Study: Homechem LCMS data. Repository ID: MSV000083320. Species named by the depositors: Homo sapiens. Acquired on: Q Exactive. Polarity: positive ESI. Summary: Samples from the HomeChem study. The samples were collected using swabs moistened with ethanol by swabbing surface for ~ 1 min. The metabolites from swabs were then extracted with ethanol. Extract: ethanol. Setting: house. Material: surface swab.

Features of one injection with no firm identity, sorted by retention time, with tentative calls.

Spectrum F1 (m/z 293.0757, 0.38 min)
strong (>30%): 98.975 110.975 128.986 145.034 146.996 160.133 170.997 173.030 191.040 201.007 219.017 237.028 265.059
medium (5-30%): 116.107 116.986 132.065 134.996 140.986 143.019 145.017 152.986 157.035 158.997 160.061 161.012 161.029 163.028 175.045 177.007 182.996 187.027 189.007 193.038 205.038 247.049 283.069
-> Likely metal adduct ion.

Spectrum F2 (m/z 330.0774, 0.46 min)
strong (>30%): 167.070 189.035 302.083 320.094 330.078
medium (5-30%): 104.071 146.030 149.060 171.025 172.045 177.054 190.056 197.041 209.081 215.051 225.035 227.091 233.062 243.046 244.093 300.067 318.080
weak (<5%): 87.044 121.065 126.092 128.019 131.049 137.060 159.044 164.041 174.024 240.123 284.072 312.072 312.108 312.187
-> Losses from the precursor: CO to 302.083, CH2O to 300.067. Fragments with one fitting formula: 104.071 C4H10NO2+, 87.044 C4H7O2+.

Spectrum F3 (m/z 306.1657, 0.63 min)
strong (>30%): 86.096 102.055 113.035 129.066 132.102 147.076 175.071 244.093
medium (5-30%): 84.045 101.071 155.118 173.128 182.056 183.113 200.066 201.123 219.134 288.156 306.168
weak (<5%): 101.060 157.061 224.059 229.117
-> Ion C12H24N3O6+, likely [M+H]+ of C12H23N3O6; structure open. This scan alone may not settle the call.
Peak assignments: m/z 84.045 C4H6NO+ | m/z 86.096 C5H12N+ | m/z 101.060 C5H9O2+ | m/z 101.071 C4H9N2O+ | m/z 102.055 C4H8NO2+ | m/z 113.035 C4H5N2O2+ | m/z 129.066 C5H9N2O2+ | m/z 132.102 C6H14NO2+ | m/z 147.076 C5H11N2O3+ | m/z 155.118 C8H15N2O+ | m/z 157.061 C6H9N2O3+ | m/z 173.128 C8H17N2O2+ | m/z 175.071 C6H11N2O4+ | m/z 183.113 C9H15N2O2+ | m/z 201.123 C9H17N2O3+ | m/z 219.134 C9H19N2O4+ (C3H5NO2 lost) | m/z 244.093 C9H14N3O5+ (C3H10O lost) | m/z 288.156 C12H22N3O5+ (H2O lost) | m/z 306.168 C12H24N3O6+ (precursor)
Ranked candidates for C12H23N3O6 [M+H]+: Ser-Ser-Leu, CC(C)CC(NC(=O)C(CO)NC(=O)C(N)CO)C(=O)O 0.40 | Ser-Ser-Ile, CCC(C)C(NC(=O)C(CO)NC(=O)C(N)CO)C(=O)O 0.08 | not listed 0.52

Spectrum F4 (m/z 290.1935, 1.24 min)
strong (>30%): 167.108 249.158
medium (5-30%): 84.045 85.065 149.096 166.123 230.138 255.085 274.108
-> Fragments with one fitting formula: 85.065 C5H9O+, 84.045 C4H6NO+. Commonly read as 84.045 (glutamate or glutamine fragment), though other structures fit.

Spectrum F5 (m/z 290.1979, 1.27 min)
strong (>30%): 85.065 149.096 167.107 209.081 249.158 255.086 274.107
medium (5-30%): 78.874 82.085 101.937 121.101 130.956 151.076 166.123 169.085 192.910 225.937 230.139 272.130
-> Fragments with one fitting formula: 85.065 C5H9O+.

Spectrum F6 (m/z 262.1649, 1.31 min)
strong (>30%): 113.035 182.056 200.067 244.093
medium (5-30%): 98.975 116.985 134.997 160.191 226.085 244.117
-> Composition C12H24NO5+; not identified further. This scan alone may not settle the call. Some main peaks are unassigned, so the spectrum may be mixed.

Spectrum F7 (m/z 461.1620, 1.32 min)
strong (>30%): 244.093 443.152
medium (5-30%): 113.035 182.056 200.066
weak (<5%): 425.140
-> Losses from the precursor: H2O to 443.152. Fragments with one fitting formula: 113.035 C4H5N2O2+. Tentative formulas, best first: C22H23F2N4O5+ (score 0.40, explains 97%); C16H25N6O10+ (score 0.18, explains 97%).

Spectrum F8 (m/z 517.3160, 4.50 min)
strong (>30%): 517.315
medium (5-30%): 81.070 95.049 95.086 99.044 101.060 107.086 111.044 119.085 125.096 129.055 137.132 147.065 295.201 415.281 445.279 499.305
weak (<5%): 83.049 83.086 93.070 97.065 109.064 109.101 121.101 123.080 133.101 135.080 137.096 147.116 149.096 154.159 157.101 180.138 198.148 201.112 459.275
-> Losses from the precursor: H2O to 499.305. Fragments with one fitting formula: 157.101 C12H13+, 154.159 C10H20N+, 147.116 C11H15+, 137.132 C10H17+, 137.096 C9H13O+, 135.080 C9H11O+, 133.101 C10H13+, 129.055 C6H9O3+, 125.096 C8H13O+, 123.080 C8H11O+, 121.101 C9H13+, 119.085 C9H11+, 111.044 C6H7O2+, 109.101 C8H13+, 107.086 C8H11+, 101.060 C5H9O2+, 99.044 C5H7O2+, 97.065 C6H9O+, 95.086 C7H11+, 95.049 C6H7O+, 93.070 C7H9+, 83.086 C6H11+, 83.049 C5H7O+, 81.070 C6H9+.
